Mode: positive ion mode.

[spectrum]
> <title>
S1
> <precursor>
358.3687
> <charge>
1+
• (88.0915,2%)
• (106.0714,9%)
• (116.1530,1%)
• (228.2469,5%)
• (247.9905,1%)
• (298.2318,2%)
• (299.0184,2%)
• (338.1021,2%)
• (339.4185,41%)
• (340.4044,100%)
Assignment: Best ion formula, uncertain: C22H48NO2+. Some main peaks are unassigned, so the spectrum may be mixed. Eluted at 29.5 min.

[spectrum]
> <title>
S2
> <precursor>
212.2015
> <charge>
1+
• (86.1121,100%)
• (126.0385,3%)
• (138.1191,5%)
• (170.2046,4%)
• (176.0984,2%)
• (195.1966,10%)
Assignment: Best ion formula, uncertain: C13H26NO+. Some main peaks are unassigned, so the spectrum may be mixed. Eluted at 29.5 min.

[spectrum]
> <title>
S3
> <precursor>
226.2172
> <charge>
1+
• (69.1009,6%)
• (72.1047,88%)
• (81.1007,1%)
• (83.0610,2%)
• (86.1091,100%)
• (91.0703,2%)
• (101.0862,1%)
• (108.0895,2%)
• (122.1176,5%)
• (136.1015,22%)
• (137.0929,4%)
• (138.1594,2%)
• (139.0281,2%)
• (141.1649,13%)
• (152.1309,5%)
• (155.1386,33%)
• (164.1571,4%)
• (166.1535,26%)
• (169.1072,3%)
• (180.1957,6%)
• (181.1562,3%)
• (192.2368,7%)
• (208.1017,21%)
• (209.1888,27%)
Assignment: Best ion formula, uncertain: C14H28NO+. Some main peaks are unassigned, so the spectrum may be mixed. Eluted at 29.5 min.

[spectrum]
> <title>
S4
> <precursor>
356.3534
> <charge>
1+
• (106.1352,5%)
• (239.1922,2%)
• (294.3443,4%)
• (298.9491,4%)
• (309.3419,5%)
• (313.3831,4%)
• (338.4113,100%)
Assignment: Composition C22H46NO2+; not identified further. Some main peaks are unassigned, so the spectrum may be mixed. Eluted at 29.6 min.

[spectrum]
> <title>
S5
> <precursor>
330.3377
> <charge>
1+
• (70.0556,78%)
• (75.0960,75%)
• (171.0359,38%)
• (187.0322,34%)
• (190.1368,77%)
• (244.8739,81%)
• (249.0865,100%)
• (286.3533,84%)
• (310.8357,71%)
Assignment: C20H44NO2+; most likely C20H40O2 as [M+NH4]+. No structure assigned. Some main peaks are unassigned, so the spectrum may be mixed. Eluted at 29.7 min.

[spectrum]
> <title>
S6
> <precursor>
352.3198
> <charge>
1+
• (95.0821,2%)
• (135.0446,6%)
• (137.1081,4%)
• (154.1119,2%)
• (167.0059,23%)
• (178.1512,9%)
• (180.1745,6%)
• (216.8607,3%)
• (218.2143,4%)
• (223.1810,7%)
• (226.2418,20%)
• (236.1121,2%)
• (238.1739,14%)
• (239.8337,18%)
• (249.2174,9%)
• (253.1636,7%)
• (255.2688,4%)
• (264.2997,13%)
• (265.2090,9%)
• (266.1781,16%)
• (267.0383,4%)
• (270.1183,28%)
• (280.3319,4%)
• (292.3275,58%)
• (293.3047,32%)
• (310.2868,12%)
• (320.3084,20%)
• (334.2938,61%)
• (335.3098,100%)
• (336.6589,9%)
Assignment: Best ion formula, uncertain: C20H43NNaO2+. This ion alone may not settle the call. Some main peaks are unassigned, so the spectrum may be mixed. Eluted at 29.7 min.

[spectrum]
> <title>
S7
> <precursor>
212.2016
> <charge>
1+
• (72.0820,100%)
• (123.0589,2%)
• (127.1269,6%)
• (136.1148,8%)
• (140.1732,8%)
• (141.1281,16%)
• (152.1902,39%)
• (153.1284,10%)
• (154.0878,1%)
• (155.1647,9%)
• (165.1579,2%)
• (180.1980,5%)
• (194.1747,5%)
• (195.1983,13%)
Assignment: Best ion formula, uncertain: C13H26NO+. Estimated probability 0.67. Eluted at 29.7 min.
Fragment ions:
- 153.1284 C10H17O+
- 141.1281 C9H17O+
- 72.0820 C4H10N+

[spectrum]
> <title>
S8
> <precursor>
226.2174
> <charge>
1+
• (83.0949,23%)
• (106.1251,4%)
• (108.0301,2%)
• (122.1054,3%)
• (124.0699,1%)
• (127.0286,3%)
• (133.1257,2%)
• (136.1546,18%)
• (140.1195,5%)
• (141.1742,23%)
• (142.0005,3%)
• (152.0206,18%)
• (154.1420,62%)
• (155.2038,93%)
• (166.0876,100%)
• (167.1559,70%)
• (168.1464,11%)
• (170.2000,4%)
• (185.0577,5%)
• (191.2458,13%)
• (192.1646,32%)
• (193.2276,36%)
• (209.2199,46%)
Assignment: Best ion formula, uncertain: C14H28NO+. This scan alone may not settle the call. Some main peaks are unassigned, so the spectrum may be mixed. Eluted at 29.7 min.

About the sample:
Sample origin: Homo sapiens
Acquired on: LTQ Orbitrap Velos
Treatment: viral protein NSP5 C145A mutant plasmid
Material: cells
Time: 48 h
Strain: HEK293T
Data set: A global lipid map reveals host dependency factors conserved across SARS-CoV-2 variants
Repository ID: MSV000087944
